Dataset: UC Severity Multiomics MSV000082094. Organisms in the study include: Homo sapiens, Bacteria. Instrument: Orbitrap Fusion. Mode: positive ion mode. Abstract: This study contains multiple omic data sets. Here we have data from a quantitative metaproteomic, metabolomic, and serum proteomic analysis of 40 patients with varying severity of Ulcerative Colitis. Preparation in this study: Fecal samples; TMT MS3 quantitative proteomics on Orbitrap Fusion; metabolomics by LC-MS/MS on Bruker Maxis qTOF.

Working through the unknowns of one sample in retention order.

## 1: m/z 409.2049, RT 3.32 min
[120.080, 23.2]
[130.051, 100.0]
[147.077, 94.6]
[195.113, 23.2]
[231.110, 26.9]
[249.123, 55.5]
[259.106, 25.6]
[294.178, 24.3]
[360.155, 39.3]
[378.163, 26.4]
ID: Losses from the precursor: CH5N to 378.163.

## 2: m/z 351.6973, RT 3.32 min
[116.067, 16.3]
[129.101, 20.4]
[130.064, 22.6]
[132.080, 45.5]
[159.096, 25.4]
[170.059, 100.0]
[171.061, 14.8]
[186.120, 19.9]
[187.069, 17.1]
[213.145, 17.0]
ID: Not annotated.

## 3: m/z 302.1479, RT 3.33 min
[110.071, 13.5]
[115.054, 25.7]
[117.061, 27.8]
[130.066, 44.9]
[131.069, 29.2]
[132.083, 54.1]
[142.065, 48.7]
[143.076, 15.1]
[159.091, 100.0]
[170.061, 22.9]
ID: [M+H]+ of C16H19N3O3; probably trp-pro, NC(Cc1c[nH]c2ccccc12)C(=O)N1CCCC1C(=O)O or a near isomer. Class: Carboxylic acids and derivatives. A better scan would help confirm this.
Peaks:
110.071 = C5H8N3+
115.054 = C9H7+
131.069 = C6H11O3+
142.065 = C10H8N+
159.091 = C10H11N2+
170.061 = C11H8NO+
Possible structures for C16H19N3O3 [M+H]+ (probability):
0.79 trp-pro, NC(Cc1c[nH]c2ccccc12)C(=O)N1CCCC1C(=O)O
0.21 none of these

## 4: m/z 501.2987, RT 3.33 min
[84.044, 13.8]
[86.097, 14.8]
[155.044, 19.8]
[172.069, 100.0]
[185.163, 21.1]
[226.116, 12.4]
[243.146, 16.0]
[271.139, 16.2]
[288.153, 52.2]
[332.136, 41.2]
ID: By mass alone: 86.097 C5H12N+, 84.044 C4H6NO+.

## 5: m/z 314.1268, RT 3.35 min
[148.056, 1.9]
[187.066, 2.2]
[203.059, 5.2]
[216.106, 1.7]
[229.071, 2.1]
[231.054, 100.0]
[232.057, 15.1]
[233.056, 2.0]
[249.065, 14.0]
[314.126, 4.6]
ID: Ion formula probably C17H17FN3O2+. Another ion of the same compound would help confirm this.
Peaks:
231.054 = C12H8FN2O2+ (loss of C5H9N)
314.126 = precursor

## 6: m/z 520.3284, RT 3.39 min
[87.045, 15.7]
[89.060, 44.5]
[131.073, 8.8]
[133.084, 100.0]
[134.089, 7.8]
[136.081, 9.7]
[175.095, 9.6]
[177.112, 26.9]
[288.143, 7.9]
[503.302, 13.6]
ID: [M+NH4]+ of C22H46O12, probably undecaethylene glycol, OCCOCCOCCOCCOCCOCCOCCOCCOCCOCCOCCO. Class: Organooxygen compounds.
Peaks:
87.045 = C4H7O2+
89.060 = C4H9O2+ (piece *CCOCCO)
133.084 = C6H13O3+ (piece *CCOCCOCCO)
175.095 = C8H15O4+
177.112 = C8H17O4+ (piece *CCOCCOCCOCCO)
503.302 = C22H47O12+ (loss of NH3)
Possible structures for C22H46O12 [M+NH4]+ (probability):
0.87 undecaethylene glycol, OCCOCCOCCOCCOCCOCCOCCOCCOCCOCCOCCO
0.13 none of these

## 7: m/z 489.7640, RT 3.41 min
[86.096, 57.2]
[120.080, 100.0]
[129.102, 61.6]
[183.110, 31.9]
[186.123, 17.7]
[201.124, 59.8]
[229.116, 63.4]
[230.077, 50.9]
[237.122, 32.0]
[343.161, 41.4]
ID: By mass alone: 120.080 C8H10N+, 86.096 C5H12N+. Commonly read as 120.080 (phenylalanine immonium), 86.096 (leucine or isoleucine immonium), though other structures fit.

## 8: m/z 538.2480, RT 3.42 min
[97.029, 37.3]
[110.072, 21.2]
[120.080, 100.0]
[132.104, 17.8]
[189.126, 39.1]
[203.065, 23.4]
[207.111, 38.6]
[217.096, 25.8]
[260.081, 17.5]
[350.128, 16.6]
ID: By mass alone: 120.080 C8H10N+. Commonly read as 120.080 (phenylalanine immonium), though other structures fit.

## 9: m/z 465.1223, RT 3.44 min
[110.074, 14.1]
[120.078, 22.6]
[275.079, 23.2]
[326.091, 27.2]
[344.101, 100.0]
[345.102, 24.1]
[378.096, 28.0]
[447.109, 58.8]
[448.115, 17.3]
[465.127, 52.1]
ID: Candidate ion formulas, none certain: C19H21N4O10+, score 0.20.

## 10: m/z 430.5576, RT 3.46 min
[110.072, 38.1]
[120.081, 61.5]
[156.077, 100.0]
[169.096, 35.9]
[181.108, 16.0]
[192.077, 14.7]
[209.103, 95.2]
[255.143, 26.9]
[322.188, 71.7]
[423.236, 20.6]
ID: By mass alone: 120.081 C8H10N+. Commonly read as 120.081 (phenylalanine immonium), though other structures fit.

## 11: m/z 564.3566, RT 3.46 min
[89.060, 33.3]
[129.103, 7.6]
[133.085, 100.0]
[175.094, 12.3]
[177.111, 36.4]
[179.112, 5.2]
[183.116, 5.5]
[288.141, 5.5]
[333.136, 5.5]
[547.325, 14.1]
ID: [M+NH4]+ of C24H50O13, probably dodecaethylene glycol, OCCOCCOCCOCCOCCOCCOCCOCCOCCOCCOCCOCCO.
Peaks:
89.060 = C4H9O2+ (piece *CCOCCO)
133.085 = C6H13O3+ (piece *CCOCCOCCO)
175.094 = C8H15O4+
177.111 = C8H17O4+ (piece *CCOCCOCCOCCO)
183.116 = C14H15+
288.141 = C13H22NO6+
333.136 = C11H25O11+
Possible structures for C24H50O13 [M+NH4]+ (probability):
0.78 dodecaethylene glycol, OCCOCCOCCOCCOCCOCCOCCOCCOCCOCCOCCOCCO
0.22 none of these

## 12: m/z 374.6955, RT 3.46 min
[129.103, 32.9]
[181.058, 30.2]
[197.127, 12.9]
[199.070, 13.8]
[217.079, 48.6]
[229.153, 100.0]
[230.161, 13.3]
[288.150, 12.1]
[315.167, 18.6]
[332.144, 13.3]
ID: Unknown.

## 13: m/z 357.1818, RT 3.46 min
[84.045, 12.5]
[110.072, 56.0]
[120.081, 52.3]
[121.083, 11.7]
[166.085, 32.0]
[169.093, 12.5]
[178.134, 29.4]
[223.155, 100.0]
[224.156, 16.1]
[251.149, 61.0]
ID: By mass alone: 120.081 C8H10N+, 84.045 C4H6NO+. Commonly read as 120.081 (phenylalanine immonium), though other structures fit.

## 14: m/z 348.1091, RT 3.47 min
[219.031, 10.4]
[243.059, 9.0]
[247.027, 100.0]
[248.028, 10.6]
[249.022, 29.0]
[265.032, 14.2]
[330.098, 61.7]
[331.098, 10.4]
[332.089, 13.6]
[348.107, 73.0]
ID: Losses from the precursor: H2O to 330.098.

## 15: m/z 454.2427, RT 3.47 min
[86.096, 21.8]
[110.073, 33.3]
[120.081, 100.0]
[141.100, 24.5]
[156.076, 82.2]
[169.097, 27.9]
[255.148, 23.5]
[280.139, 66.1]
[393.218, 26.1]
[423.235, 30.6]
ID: By mass alone: 120.081 C8H10N+, 86.096 C5H12N+. Commonly read as 120.081 (phenylalanine immonium), 86.096 (leucine or isoleucine immonium), though other structures fit.

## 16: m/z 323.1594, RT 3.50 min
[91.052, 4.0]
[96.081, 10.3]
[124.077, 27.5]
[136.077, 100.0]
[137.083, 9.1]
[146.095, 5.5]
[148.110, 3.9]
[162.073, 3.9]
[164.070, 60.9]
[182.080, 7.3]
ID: Ion formula C16H23N2O5+; adduct and structure open.

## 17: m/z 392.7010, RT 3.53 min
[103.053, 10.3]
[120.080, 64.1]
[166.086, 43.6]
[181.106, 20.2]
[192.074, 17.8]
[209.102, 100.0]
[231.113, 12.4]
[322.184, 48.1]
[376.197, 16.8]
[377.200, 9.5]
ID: By mass alone: 120.080 C8H10N+. Commonly read as 120.080 (phenylalanine immonium), though other structures fit.

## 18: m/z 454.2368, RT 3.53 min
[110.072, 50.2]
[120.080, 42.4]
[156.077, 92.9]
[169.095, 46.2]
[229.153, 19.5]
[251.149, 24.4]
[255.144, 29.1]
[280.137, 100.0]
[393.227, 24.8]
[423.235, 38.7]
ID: By mass alone: 120.080 C8H10N+. Commonly read as 120.080 (phenylalanine immonium), though other structures fit.

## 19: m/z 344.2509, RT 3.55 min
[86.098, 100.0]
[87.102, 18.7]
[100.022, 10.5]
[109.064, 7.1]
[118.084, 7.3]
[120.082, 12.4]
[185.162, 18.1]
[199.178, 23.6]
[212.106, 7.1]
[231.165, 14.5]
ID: Ion formula probably C17H34N3O4+.

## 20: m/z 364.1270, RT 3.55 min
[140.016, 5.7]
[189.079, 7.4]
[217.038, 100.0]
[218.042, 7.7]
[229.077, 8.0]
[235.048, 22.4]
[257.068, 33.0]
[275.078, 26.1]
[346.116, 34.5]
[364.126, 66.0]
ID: C17H19FN3O5+; most likely C17H18FN3O5 as [M+H]+. No structure assigned.
Peaks:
229.077 = C13H10FN2O+
275.078 = C17H11N2O2+ (loss of H8FNO3)
346.116 = C17H17FN3O4+ (loss of H2O)
364.126 = precursor

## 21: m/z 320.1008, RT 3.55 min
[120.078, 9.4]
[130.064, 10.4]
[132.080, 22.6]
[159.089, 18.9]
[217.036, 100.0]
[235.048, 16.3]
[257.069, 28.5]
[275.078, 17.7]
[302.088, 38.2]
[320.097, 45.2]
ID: Candidate ion formulas, none certain: C9H24NO7P2+, score 0.77. If right, neutral C9H23NO7P2, [M+H]+. Under C9H24NO7P2+: fragment formulas: 302.088 C9H22NO6P2+, 275.078 C8H21O6P2+, 257.069 C8H19O5P2+, 235.048 C5H17O6P2+, 217.036 C5H15O5P2+, 132.080 C9H10N+, 130.064 C9H8N+. Losses from the precursor: CH3NO to 275.078.

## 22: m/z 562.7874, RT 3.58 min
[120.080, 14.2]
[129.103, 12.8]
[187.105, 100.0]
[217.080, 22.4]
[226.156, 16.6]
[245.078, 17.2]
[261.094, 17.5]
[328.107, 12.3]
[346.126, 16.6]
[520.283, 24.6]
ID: By mass alone: 129.103 C6H13N2O+.

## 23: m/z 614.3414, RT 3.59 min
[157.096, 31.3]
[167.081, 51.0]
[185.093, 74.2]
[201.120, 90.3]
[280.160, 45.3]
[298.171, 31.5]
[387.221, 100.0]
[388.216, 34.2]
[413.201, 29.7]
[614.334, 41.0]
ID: Unknown.

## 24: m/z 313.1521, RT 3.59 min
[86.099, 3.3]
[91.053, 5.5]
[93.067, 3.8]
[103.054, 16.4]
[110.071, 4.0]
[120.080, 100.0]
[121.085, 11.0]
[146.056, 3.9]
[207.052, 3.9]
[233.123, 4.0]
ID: [M+H]+ of C18H20N2O3; probably Phe-Phe, NC(Cc1ccccc1)C(=O)NC(Cc1ccccc1)C(=O)O or a near isomer. Class: Carboxylic acids and derivatives.
Peaks:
91.053 = C7H7+
103.054 = C8H7+
120.080 = C8H10N+
Possible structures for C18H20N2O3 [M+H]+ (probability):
0.85 Phe-Phe, NC(Cc1ccccc1)C(=O)NC(Cc1ccccc1)C(=O)O
0.15 none of these

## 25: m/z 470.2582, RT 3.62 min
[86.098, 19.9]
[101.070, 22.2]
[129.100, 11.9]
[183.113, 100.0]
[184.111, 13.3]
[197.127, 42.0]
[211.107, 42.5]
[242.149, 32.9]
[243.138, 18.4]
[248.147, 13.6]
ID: Ion formula probably C21H36N5O7+. A better scan would help confirm this.
Peaks:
101.070 = C4H9N2O+
183.113 = C9H15N2O2+
184.111 = C13H14N+
197.127 = C10H17N2O2+
211.107 = C10H15N2O3+
242.149 = C11H20N3O3+
243.138 = C16H19O2+

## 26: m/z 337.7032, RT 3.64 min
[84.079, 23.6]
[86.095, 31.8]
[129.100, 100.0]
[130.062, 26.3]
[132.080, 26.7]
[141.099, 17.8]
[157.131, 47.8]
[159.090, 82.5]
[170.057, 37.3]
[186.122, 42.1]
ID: By mass alone: 86.095 C5H12N+, 84.079 C5H10N+. Commonly read as 86.095 (leucine or isoleucine immonium), 84.079 (lysine or pipecolate immonium), though other structures fit.

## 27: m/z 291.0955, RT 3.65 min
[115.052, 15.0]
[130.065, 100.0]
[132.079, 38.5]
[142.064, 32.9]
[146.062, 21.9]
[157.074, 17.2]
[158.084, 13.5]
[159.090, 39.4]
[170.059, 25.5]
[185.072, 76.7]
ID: [M+H]+ of C14H14N2O5; probably Malonyltryptophan, O=C(O)CC(=O)NC(Cc1c[nH]c2ccccc12)C(=O)O or a near isomer.
Peaks:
130.065 = C9H8N+
132.079 = C9H10N+
142.064 = C10H8N+
157.074 = C10H9N2+
159.090 = C10H11N2+
170.059 = C11H8NO+
185.072 = C11H9N2O+
Possible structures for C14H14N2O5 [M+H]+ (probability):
0.37 Malonyltryptophan, O=C(O)CC(=O)NC(Cc1c[nH]c2ccccc12)C(=O)O
0.03 COC(=O)C(=O)NC(Cc1c[nH]c2ccccc12)C(=O)O (in silico)
0.60 none of these

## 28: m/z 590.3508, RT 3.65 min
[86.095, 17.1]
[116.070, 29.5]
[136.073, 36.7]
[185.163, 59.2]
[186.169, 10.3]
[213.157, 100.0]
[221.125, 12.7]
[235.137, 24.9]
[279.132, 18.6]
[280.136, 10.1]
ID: Tentatively CC(C)CC(N)C(=O)NC(C(=O)NC(C(=O)NC(Cc1ccc(O)cc1)C(=O)N1CCCC1C(=O)O)C(C)C)C(C)C or a related isomer (C30H47N5O7, [M+H]+).
Peaks:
86.095 = C5H12N+
116.070 = C5H10NO2+
235.137 = C8H19N4O4+
279.132 = C14H19N2O4+
Possible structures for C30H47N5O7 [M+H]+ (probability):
0.40 CC(C)CC(N)C(=O)NC(C(=O)NC(C(=O)NC(Cc1ccc(O)cc1)C(=O)N1CCCC1C(=O)O)C(C)C)C(C)C
0.60 none of these

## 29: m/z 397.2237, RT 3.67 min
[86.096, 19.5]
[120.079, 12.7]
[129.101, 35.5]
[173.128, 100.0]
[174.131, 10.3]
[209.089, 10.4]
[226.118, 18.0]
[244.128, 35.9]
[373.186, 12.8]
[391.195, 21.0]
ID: By mass alone: 86.096 C5H12N+. Commonly read as 86.096 (leucine or isoleucine immonium), though other structures fit.

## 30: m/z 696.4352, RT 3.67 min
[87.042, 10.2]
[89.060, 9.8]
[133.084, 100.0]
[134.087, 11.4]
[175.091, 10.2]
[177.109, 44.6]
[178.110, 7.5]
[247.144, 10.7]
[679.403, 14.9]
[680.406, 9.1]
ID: [M+NH4]+ of C30H62O16, probably HO-PEG15-OH, OCCOCCOCCOCCOCCOCCOCCOCCOCCOCCOCCOCCOCCOCCOCCO. Class: Organooxygen compounds.
Peaks:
87.042 = C4H7O2+
89.060 = C4H9O2+ (piece *CCOCCO)
133.084 = C6H13O3+ (piece *CCOCCOCCO)
679.403 = C30H63O16+ (loss of NH3)
680.406 = C29H62NO16+ (loss of CH4)
Possible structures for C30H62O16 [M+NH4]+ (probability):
0.85 HO-PEG15-OH, OCCOCCOCCOCCOCCOCCOCCOCCOCCOCCOCCOCCOCCOCCOCCO
0.15 none of these

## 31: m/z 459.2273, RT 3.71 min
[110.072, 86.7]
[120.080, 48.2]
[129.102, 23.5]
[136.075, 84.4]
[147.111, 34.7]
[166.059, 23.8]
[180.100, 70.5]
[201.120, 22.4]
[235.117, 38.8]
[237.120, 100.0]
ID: By mass alone: 147.111 C6H15N2O2+, 120.080 C8H10N+. Commonly read as 120.080 (phenylalanine immonium), though other structures fit.

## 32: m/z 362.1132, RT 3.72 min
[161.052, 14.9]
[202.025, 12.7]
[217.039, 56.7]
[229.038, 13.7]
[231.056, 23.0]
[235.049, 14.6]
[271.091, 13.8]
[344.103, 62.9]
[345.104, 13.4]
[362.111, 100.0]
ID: Losses from the precursor: H2O to 344.103.

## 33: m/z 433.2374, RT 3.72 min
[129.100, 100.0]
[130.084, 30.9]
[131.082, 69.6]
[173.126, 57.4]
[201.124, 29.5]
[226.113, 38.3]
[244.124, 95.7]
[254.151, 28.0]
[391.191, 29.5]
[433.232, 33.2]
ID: Losses from the precursor: C3H6 to 391.191.

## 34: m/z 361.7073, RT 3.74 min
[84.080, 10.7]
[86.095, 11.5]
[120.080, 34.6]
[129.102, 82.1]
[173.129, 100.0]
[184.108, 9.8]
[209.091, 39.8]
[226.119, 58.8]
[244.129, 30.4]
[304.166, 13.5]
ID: By mass alone: 120.080 C8H10N+, 86.095 C5H12N+, 84.080 C5H10N+. Commonly read as 120.080 (phenylalanine immonium), though other structures fit.
